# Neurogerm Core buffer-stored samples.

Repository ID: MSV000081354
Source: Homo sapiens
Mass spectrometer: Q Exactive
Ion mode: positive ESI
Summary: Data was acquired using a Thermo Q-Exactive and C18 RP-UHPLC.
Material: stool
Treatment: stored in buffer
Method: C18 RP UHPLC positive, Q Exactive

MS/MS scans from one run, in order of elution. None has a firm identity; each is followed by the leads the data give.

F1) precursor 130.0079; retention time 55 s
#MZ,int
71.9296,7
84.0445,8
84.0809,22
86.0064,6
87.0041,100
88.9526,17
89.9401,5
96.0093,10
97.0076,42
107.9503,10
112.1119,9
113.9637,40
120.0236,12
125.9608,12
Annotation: No confident match or formula.

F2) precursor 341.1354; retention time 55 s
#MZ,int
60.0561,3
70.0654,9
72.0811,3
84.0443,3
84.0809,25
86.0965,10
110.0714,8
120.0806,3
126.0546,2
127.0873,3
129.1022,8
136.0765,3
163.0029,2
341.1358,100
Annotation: Ranked ion formulas (unconfirmed): C16H17N6O3+ 0.40. By mass alone: 136.0765 C8H10NO+, 129.1022 C6H13N2O+, 127.0873 C6H11N2O+, 120.0806 C8H10N+, 86.0965 C5H12N+, 84.0809 C5H10N+, 84.0443 C4H6NO+, 72.0811 C4H10N+, 70.0654 C4H8N+. Commonly read as 86.0965 (leucine or isoleucine immonium), 84.0809 (lysine or pipecolate immonium), 70.0654 (proline immonium), though other structures fit.

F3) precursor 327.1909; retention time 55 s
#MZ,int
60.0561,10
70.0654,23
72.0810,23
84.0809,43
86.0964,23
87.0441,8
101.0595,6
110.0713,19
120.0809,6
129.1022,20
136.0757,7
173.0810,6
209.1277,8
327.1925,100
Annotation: Ranked ion formulas (unconfirmed): C16H27N2O5+ 0.22. By mass alone: 136.0757 C8H10NO+, 129.1022 C6H13N2O+, 120.0809 C8H10N+, 110.0713 C5H8N3+, 87.0441 C4H7O2+, 86.0964 C5H12N+, 84.0809 C5H10N+, 72.0810 C4H10N+, 70.0654 C4H8N+. Commonly read as 136.0757 (tyrosine immonium), 110.0713 (histidine immonium), 86.0964 (leucine or isoleucine immonium), though other structures fit.

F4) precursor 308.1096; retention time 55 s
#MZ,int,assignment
60.0561,5,
70.0654,30,C4H8N+
72.0810,18,C4H10N+
81.0335,4,C5H5O+
84.0442,5,C4H6NO+
84.0808,31,C5H10N+
86.0965,26,C5H12N+
110.0713,5,
120.0808,56,C8H10N+ (loss of C5H9NaO6)
129.1021,19,
191.1175,25,
219.1123,5,
260.0887,6,C12H15NNaO4+ (loss of CH4O2)
308.1109,100,precursor
Annotation: Ion formula probably C13H19NNaO6+. This ion alone may not settle the call.

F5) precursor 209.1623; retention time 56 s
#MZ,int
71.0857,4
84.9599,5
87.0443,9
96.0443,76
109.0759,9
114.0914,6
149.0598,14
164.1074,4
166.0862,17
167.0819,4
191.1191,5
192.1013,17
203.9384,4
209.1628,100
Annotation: The ion is C10H22N2NaO+. This ion alone may not settle the call.

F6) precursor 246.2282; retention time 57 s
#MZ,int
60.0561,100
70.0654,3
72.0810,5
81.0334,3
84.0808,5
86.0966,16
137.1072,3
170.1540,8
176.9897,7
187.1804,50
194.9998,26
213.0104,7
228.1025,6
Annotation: Not annotated.

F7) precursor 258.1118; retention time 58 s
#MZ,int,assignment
60.0559,3,
70.0652,8,C4H8N+ (loss of C11H8O3)
72.0809,17,C4H10N+ (loss of C11H6O3)
84.0443,3,C4H6NO+ (loss of C11H10O2)
84.0809,13,C5H10N+ (loss of C10H6O3)
86.0965,23,
100.0754,6,C5H10NO+ (loss of C10H6O2)
122.0596,11,C7H8NO+ (loss of C8H8O2)
123.0437,7,C7H7O2+ (loss of C8H9NO)
129.1018,7,
136.0754,3,C8H10NO+ (loss of C7H6O2)
140.0704,3,C7H10NO2+ (loss of C8H6O)
184.0715,3,
258.1118,100,precursor
Annotation: Ion formula probably C15H16NO3+.

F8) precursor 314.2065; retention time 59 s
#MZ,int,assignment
70.0653,4,C4H8N+
72.0810,5,C4H10N+
84.0808,7,C5H10N+
86.0965,7,C5H12N+
95.0604,7,C5H7N2+
105.0335,2,C7H5O+
110.0713,40,C5H8N3+
112.0872,5,C5H10N3+
129.1021,3,C6H13N2O+ (loss of C9H15NO3)
149.0596,20,C9H9O2+ (loss of C6H19N3O2)
156.0767,18,C6H10N3O2+ (loss of C9H18O2)
268.2015,30,C14H26N3O2+ (loss of CH2O2)
270.2173,3,C14H28N3O2+ (loss of CO2)
314.2067,100,precursor
Annotation: C15H28N3O4+; most likely C15H27N3O4 as [M+H]+. No structure assigned. Class: Carboxylic acids and derivatives.

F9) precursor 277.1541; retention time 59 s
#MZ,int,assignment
70.0654,23,C4H8N+
72.0809,9,C4H10N+
80.0496,18,C5H6N+ (loss of C10H15NO3)
83.0492,9,C5H7O+ (loss of C10H14N2O2)
84.0442,7,C4H6NO+ (loss of C11H15NO2)
84.0809,17,C5H10N+ (loss of C10H11NO3)
86.0965,11,C5H12N+ (loss of C10H9NO3)
114.0550,42,C5H8NO2+ (loss of C10H13NO)
116.0706,21,C5H10NO2+ (loss of C10H11NO)
120.0810,12,C8H10N+ (loss of C7H11NO3)
129.1019,9,C6H13N2O+ (loss of C9H8O2)
166.0855,7,C9H12NO2+ (loss of C6H9NO)
259.1099,7,
277.1537,100,precursor
Annotation: [M]+ of C15H21N2O3; best candidate, uncertain: O=C(O)C1CCCN1C(=O)CCCC[n+]1ccccc1. This scan alone may not settle the call.
Candidates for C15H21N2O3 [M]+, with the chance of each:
  O=C(O)C1CCCN1C(=O)CCCC[n+]1ccccc1, p=0.64
  something else, p=0.36

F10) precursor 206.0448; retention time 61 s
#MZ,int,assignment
60.0559,4,
84.0809,5,
116.0528,7,
141.9786,4,
147.0806,6,
164.0703,4,
178.0498,100,C9H8NO3+ (loss of CO)
188.0706,11,
206.0448,98,precursor
Annotation: C10H8NO4+; most likely C10H7NO4 as [M+H]+. No structure assigned. Class: Quinolines and derivatives. This scan alone may not settle the call.
Candidates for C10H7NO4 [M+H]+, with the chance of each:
  xanthurenic acid, O=C(O)c1cc(O)c2cccc(O)c2n1, p=0.23
  6-hydroxykynurenic acid, O=C(O)c1cc(=O)c2cc(O)ccc2[nH]1, p=0.04
  something else, p=0.73

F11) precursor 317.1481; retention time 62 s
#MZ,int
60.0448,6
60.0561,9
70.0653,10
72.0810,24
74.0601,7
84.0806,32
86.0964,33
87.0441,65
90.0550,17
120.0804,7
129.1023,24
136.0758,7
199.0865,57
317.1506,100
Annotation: Ranked ion formulas (unconfirmed): C17H21N2O4+ 0.42. By mass alone: 136.0758 C8H10NO+, 129.1023 C6H13N2O+, 120.0804 C8H10N+, 90.0550 C3H8NO2+, 87.0441 C4H7O2+, 86.0964 C5H12N+, 84.0806 C5H10N+, 74.0601 C3H8NO+, 72.0810 C4H10N+, 70.0653 C4H8N+, 60.0448 C2H6NO+. Commonly read as 86.0964 (leucine or isoleucine immonium), 84.0806 (lysine or pipecolate immonium), 70.0653 (proline immonium), though other structures fit.

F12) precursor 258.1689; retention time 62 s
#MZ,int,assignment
69.0702,11,C5H9+ (loss of C8H15NO4)
70.0654,31,C4H8N+ (loss of C9H16O4)
72.0810,92,C4H10N+ (loss of C9H14O4)
84.0810,52,C5H10N+ (loss of C8H14O4)
86.0965,100,C5H12N+ (loss of C8H12O4)
118.0866,9,C5H12NO2+ (loss of C8H12O2)
123.0443,11,C7H7O2+ (loss of C6H17NO2)
129.1018,44,
153.0547,42,
180.1016,12,C10H14NO2+ (loss of C3H10O2)
195.0650,13,
223.0593,10,
241.0711,45,
258.1713,13,precursor
Annotation: Ion formula probably C13H24NO4+. The call may need more than this one scan.
Candidates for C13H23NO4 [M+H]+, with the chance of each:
  4-oxo-4-(2,2,6,6-tetramethylpiperidin-4-yl)oxybutanoic acid, CC1(C)CC(OC(=O)CCC(=O)O)CC(C)(C)N1, p=0.28
  COC(=O)CC(=O)OC1CC(C)(C)NC(C)(C)C1, p=0.10
  something else, p=0.62

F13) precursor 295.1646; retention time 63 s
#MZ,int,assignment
55.0547,17,C4H7+
70.0653,7,C4H8N+
72.0810,12,C4H10N+
83.0492,7,C5H7O+
84.0809,23,C5H10N+
86.0965,70,C5H12N+
101.0597,35,C5H9O2+ (loss of C10H14N2O2)
120.0811,11,C8H10N+ (loss of C7H13NO4)
129.1023,18,C6H13N2O+ (loss of C9H10O3)
149.1077,12,C9H13N2+ (loss of C6H10O4)
166.0864,10,C9H12NO2+ (loss of C6H11NO2)
177.1022,27,C10H13N2O+ (loss of C5H10O3)
195.1128,19,C10H15N2O2+ (loss of C5H8O2)
295.1647,100,precursor
Annotation: C15H23N2O4+; most likely C15H22N2O4 as [M+H]+. No structure assigned.

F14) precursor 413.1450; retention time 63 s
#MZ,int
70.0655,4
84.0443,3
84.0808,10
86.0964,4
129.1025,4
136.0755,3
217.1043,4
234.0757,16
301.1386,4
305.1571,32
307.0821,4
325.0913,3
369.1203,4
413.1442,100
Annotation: By mass alone: 129.1025 C6H13N2O+, 86.0964 C5H12N+, 84.0808 C5H10N+, 84.0443 C4H6NO+, 70.0655 C4H8N+. Commonly read as 84.0808 (lysine or pipecolate immonium), though other structures fit.

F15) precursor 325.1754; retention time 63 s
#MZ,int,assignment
55.0546,4,C4H7+
56.0500,4,C3H6N+
70.0654,12,C4H8N+
72.0811,8,C4H10N+
84.0807,20,C5H10N+
86.0963,15,C5H12N+
101.0598,13,C5H9O2+
120.0808,19,C8H10N+
125.0709,38,C6H9N2O+
129.1022,16,C6H13N2O+ (loss of C10H12O4)
166.0866,11,C9H12NO2+ (loss of C7H13NO3)
225.1235,54,C11H17N2O3+ (loss of C5H8O2)
279.8875,4,
325.1761,100,precursor
Annotation: Ion formula probably C16H25N2O5+. The call may need more than this one scan.

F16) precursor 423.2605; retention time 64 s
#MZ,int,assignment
60.0561,3,
70.0657,11,C4H8N+
72.0812,6,C4H10N+
84.0809,75,C5H10N+
86.0966,17,C5H12N+
101.1071,6,C5H13N2+
129.1023,100,C6H13N2O+
130.1055,3,
136.0761,13,C8H10NO+
197.1656,4,
242.1873,5,
245.7208,3,
249.1595,4,C14H21N2O2+ (loss of C7H14N2O3)
423.2614,17,precursor
Annotation: Tentatively Lys-Leu-Tyr, CC(C)CC(NC(=O)C(N)CCCCN)C(=O)NC(Cc1ccc(O)cc1)C(=O)O or a related isomer (C21H34N4O5, [M+H]+).
Candidates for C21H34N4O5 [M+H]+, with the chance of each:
  Lys-Leu-Tyr, CC(C)CC(NC(=O)C(N)CCCCN)C(=O)NC(Cc1ccc(O)cc1)C(=O)O, p=0.24
  Lys-Ile-Tyr, CCC(C)C(NC(=O)C(N)CCCCN)C(=O)NC(Cc1ccc(O)cc1)C(=O)O, p=0.13
  Leu-Lys-Tyr, CC(C)CC(N)C(=O)NC(CCCCN)C(=O)NC(Cc1ccc(O)cc1)C(=O)O, p=0.11
  something else, p=0.52

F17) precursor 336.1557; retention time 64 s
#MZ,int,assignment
60.0561,11,
70.0655,17,C4H8N+
72.0810,27,C4H10N+
84.0808,38,C5H10N+
86.0966,26,C5H12N+
120.0809,10,C8H10N+
129.1024,20,C6H13N2O+
143.0815,38,C6H11N2O2+ (loss of C10H11NO3)
191.0849,18,C15H11+ (loss of CH11N3O5)
246.1240,20,C13H16N3O2+ (loss of C3H6O3)
258.1231,42,C14H16N3O2+ (loss of C2H6O3)
276.1339,100,C14H18N3O3+ (loss of C2H4O2)
300.1337,23,C16H18N3O3+ (loss of 2 H2O)
318.1448,30,C16H20N3O4+ (loss of H2O)
Annotation: C16H22N3O5+; most likely C16H21N3O5 as [M+H]+. No structure assigned. This scan alone may not settle the call.

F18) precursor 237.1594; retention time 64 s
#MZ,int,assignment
55.9348,2,
72.0810,3,C4H10N+ (loss of C9H11NO2)
84.0805,6,C5H10N+ (loss of C8H11NO2)
86.0964,8,C5H12N+ (loss of C8H9NO2)
87.0440,10,C4H7O2+ (loss of C9H14N2)
101.0599,2,C5H9O2+ (loss of C8H12N2)
120.0807,2,C8H10N+ (loss of C5H11NO2)
129.1021,2,C6H13N2O+ (loss of C7H8O)
137.1072,8,C8H13N2+ (loss of C5H8O2)
151.1227,3,C9H15N2+ (loss of C4H6O2)
192.1012,6,C11H14NO2+ (loss of C2H7N)
213.9217,10,
218.0929,2,
237.1594,100,precursor
Annotation: Ion formula probably C13H21N2O2+.

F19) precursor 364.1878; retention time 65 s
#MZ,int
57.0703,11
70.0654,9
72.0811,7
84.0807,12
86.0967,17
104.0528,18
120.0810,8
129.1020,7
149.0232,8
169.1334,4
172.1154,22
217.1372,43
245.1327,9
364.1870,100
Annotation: By mass alone: 120.0810 C8H10N+, 86.0967 C5H12N+, 84.0807 C5H10N+, 72.0811 C4H10N+, 70.0654 C4H8N+, 57.0703 C4H9+. Commonly read as 120.0810 (phenylalanine immonium), 86.0967 (leucine or isoleucine immonium), 84.0807 (lysine or pipecolate immonium), though other structures fit.

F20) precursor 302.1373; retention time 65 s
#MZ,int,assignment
55.0545,5,C4H7+
60.0560,13,
70.0653,13,C4H8N+
72.0810,18,C4H10N+
84.0810,23,C5H10N+
84.9597,4,
86.0964,66,C5H12N+
101.0596,6,C5H9O2+
105.0699,13,C8H9+ (loss of C9H11NO4)
116.0702,4,C5H10NO2+ (loss of C12H10O2)
129.1022,18,
199.1802,6,
202.0861,34,C12H12NO2+ (loss of C5H8O2)
302.1379,100,precursor
Annotation: Ion formula probably C17H20NO4+.

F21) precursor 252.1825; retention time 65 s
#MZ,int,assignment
70.0653,6,C4H8N+ (loss of C8H14N4O)
72.0810,15,C4H10N+ (loss of C8H12N4O)
84.0808,26,C5H10N+ (loss of C7H12N4O)
86.0965,27,C5H12N+ (loss of C7H10N4O)
129.1020,17,C6H13N2O+ (loss of C6H9N3)
163.1226,13,C10H15N2+ (loss of C2H7N3O)
175.1229,22,C11H15N2+ (loss of CH7N3O)
178.0858,5,
193.1337,78,C11H17N2O+ (loss of CH5N3)
218.1286,30,
222.1711,7,C11H20N5+ (loss of CH2O)
228.9131,6,
234.1119,7,
252.1815,100,precursor
Annotation: Ion formula probably C12H22N5O+.
Candidates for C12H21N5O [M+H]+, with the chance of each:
  Arglecin, CC(C)Cc1ncc(CCCNC(=N)N)[nH]c1=O, p=0.35
  CC(C)C1C(=O)C(CCCNC(=N)N)=NC=C1N, p=0.19
  something else, p=0.46

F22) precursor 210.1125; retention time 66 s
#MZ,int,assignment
69.0702,5,C5H9+ (loss of C6H7NO3)
70.0655,5,C4H8N+ (loss of C7H8O3)
80.9479,20,
87.0439,5,C4H7O2+ (loss of C7H9NO)
96.0444,73,C5H6NO+ (loss of C6H10O2)
109.0523,3,
109.0759,9,
136.0752,4,C8H10NO+ (loss of C3H6O2)
147.0914,5,
149.0593,11,C9H9O2+ (loss of C2H7NO)
165.0540,4,C9H9O3+ (loss of C2H7N)
187.0071,4,
194.0900,14,
210.1122,100,precursor
Annotation: C11H16NO3+; most likely C11H15NO3 as [M+H]+. No structure assigned.

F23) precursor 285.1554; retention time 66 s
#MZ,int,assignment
70.0653,5,C4H8N+
71.0494,2,C4H7O+
72.0811,2,C4H10N+
84.0807,5,C5H10N+
84.9599,2,
86.0963,2,C5H12N+ (loss of C7H9N3O4)
87.0441,11,C4H7O2+ (loss of C8H14N4O2)
129.1018,2,C6H13N2O+ (loss of C6H8N2O3)
140.0814,2,C6H10N3O+ (loss of C6H11NO3)
150.0914,11,C9H12NO+ (loss of C3H9N3O3)
199.1192,2,C8H15N4O2+ (loss of C4H6O2)
219.1219,2,
267.1438,3,C12H19N4O3+ (loss of H2O)
285.1550,100,precursor
Annotation: C12H21N4O4+; most likely C12H20N4O4 as [M+H]+. No structure assigned.

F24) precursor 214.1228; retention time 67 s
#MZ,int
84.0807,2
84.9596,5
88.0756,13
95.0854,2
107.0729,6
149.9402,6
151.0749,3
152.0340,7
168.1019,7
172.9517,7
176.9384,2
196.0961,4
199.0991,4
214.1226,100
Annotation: By mass alone: 95.0854 C7H11+.

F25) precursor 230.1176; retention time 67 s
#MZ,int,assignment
60.0561,10,
70.0654,11,C4H8N+ (loss of C10H8O2)
72.0809,26,C4H10N+ (loss of C10H6O2)
84.0807,13,C5H10N+ (loss of C9H6O2)
86.0965,24,
116.0705,25,C5H10NO2+ (loss of C9H6)
134.0600,15,C8H8NO+ (loss of C6H8O)
138.0914,11,C8H12NO+ (loss of C6H4O)
149.0836,26,C9H11NO+•
166.0861,14,C9H12NO2+ (loss of C5H4)
184.0966,11,
212.0920,9,
212.1277,29,
230.1177,100,precursor
Annotation: Ion formula probably C14H16NO2+. This scan alone may not settle the call.

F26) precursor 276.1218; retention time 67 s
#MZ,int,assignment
60.0561,7,
70.0655,11,C4H8N+
72.0808,8,C4H10N+
81.0337,27,C5H5O+ (loss of C10H13NO3)
84.0445,8,C4H6NO+ (loss of C11H12O3)
84.0807,40,C5H10N+ (loss of C10H8O4)
86.0965,26,C5H12N+ (loss of C10H6O4)
120.0812,7,C8H10N+ (loss of C7H8O4)
129.1022,12,
195.0638,7,
212.1276,7,
242.1252,9,
259.1123,9,
276.1234,100,precursor
Annotation: C15H18NO4+; most likely C15H17NO4 as [M+H]+. No structure assigned. This scan alone may not settle the call.

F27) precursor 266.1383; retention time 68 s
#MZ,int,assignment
55.0547,7,C4H7+
57.0702,8,C4H9+
60.0561,12,
70.0655,9,C4H8N+ (loss of C10H12O4)
72.0811,14,C4H10N+ (loss of C10H10O4)
84.0809,48,C5H10N+ (loss of C9H10O4)
86.0966,100,C5H12N+ (loss of C9H8O4)
90.0547,8,C3H8NO2+ (loss of C11H12O2)
96.0444,39,C5H6NO+ (loss of C9H14O3)
129.1018,47,
143.1179,10,
189.0549,8,C11H9O3+ (loss of C3H11NO)
224.0908,9,C11H14NO4+ (loss of C3H6)
266.1399,69,precursor
Annotation: Ion formula probably C14H20NO4+.

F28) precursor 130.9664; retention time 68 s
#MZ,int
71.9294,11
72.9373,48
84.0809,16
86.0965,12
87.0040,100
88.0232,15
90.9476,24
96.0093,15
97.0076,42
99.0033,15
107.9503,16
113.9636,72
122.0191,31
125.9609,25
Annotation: Probably not a sample metabolite as such: iron adduct ion, FeC2H5NO2+.

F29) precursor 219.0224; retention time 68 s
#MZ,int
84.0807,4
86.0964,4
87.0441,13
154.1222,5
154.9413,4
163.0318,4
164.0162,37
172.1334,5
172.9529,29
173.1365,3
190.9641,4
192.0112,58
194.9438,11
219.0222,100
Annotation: Losses from the precursor: HCN to 192.0112.
